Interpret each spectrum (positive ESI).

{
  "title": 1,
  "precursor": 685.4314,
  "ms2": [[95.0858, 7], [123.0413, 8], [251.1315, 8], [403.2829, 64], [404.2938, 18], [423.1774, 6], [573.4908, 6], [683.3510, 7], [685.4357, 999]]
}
Ion formula C42H63NaO4P+; adduct and structure open. Another ion of the same compound would help confirm this. Retention 15.2 min.

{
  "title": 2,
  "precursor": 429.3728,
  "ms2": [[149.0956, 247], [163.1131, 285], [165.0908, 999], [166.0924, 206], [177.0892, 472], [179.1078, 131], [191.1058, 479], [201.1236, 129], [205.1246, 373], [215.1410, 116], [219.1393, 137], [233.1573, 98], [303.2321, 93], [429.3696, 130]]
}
Ion formula C29H49O2+; adduct and structure open. A better scan would help confirm this. Retention 15.3 min.

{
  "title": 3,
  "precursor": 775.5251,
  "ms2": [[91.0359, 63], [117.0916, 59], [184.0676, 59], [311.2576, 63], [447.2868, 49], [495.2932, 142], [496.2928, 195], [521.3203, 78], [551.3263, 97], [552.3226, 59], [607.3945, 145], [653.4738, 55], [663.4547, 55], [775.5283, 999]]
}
By mass alone: 117.0916 C6H13O2+. No confident formula. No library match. Retention 15.3 min.

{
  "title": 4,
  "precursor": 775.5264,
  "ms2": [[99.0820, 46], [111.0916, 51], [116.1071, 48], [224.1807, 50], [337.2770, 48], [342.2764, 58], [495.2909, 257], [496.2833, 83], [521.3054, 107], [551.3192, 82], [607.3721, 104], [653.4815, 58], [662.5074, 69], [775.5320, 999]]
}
By mass alone: 116.1071 C6H14NO+, 111.0916 C6H11N2+. No confident formula. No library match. Retention 15.3 min.

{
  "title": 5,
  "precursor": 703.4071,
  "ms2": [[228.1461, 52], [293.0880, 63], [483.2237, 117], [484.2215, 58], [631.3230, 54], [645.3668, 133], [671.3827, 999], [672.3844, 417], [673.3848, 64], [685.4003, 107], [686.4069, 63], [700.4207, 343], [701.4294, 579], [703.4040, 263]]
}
Losses from the precursor: H2O to 685.4003, CH4O to 671.3827. No confident formula. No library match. Retention 16.2 min.

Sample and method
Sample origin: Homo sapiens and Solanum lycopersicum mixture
MS platform: maXis
Material: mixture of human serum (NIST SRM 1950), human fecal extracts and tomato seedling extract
Extract: 70/30 methanol/water, SPE Oasis HLB
Serum percent: 25
Data set: Gradient benchmark dataset for ordination methods (q-TOF data only)
Accession: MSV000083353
